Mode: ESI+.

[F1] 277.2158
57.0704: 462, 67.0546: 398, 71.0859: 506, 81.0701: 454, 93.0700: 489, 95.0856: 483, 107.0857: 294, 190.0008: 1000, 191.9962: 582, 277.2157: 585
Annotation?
Peaks explained: 93.0700 C7H9+, 71.0859 C5H11+. Ion formula C18H29O2+; adduct and structure open. It comes off at 5.0 min.

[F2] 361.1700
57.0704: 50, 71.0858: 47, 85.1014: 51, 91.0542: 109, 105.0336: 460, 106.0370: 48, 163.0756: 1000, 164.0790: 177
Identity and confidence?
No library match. No confident formula. By mass alone: 91.0542 C7H7+, 85.1014 C6H13+, 57.0704 C4H9+. It comes off at 5.0 min.

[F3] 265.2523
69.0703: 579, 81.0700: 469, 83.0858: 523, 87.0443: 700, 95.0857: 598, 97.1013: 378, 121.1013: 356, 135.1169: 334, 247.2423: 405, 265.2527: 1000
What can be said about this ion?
Fragment formulas: 95.0857 C7H11+, 69.0703 C5H9+. Ion formula C18H33O+; adduct and structure open. It comes off at 5.4 min.

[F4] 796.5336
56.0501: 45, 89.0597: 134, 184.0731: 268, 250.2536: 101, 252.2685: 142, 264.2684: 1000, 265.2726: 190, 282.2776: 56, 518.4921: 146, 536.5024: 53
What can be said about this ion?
Assigned ions: 518.4921 C34H64NO2+, 264.2684 C18H34N+, 252.2685 C17H34N+, 184.0731 C5H15NO4P+. Ion formula probably C40H79NO12P+. It comes off at 5.5 min.

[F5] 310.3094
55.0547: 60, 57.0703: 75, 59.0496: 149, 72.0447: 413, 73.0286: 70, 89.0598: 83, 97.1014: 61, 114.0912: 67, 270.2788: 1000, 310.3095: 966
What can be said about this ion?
Ion formula probably C20H40NO+. It comes off at 5.5 min.

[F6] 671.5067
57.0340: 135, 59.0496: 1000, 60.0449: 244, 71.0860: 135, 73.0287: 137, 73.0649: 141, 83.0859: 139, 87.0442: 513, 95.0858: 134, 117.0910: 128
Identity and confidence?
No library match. No confident formula. By mass alone: 87.0442 C4H7O2+, 83.0859 C6H11+, 73.0287 C3H5O2+, 60.0449 C2H6NO+, 59.0496 C3H7O+. It comes off at 5.5 min.

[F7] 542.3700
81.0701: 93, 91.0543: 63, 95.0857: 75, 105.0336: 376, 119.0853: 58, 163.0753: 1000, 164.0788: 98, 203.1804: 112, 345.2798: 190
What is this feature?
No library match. Tentative formulas, best first: C29H52NO8+ 0.50. By mass alone: 119.0853 C9H11+, 95.0857 C7H11+, 91.0543 C7H7+, 81.0701 C6H9+. It comes off at 5.8 min.

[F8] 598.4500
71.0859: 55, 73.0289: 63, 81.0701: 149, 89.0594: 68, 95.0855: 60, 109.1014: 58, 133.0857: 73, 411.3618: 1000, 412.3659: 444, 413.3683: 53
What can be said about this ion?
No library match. No confident formula. By mass alone: 109.1014 C8H13+, 95.0855 C7H11+, 89.0594 C4H9O2+, 81.0701 C6H9+, 73.0289 C3H5O2+. It comes off at 6.1 min.

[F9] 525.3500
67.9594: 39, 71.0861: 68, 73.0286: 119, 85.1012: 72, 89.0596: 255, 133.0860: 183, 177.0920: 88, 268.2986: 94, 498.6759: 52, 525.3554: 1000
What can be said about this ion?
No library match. Tentative formulas, best first: C28H49N2O7+ 0.08. By mass alone: 89.0596 C4H9O2+, 85.1012 C6H13+, 73.0286 C3H5O2+, 71.0861 C5H11+. Possible markers: 89.0596 (polyethylene glycol unit). It comes off at 6.1 min.

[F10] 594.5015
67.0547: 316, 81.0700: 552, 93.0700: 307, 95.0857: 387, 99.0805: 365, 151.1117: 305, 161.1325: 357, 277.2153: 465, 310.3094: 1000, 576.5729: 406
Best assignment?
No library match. No confident formula. By mass alone: 161.1325 C12H17+, 95.0857 C7H11+, 93.0700 C7H9+, 81.0700 C6H9+, 67.0547 C5H7+. It comes off at 6.3 min.

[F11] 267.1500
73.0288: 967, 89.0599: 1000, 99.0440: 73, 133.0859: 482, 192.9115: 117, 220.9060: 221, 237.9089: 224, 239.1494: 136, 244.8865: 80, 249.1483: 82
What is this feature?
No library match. No confident formula. It comes off at 8.1 min.

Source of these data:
Sample origin: Homo sapiens
MS platform: Q Exactive
Sample: time: day 8; material: feces; extract: ethanol-water (9:1); method: C18 reverse phase, positive ESI, Q Exactive
Accession: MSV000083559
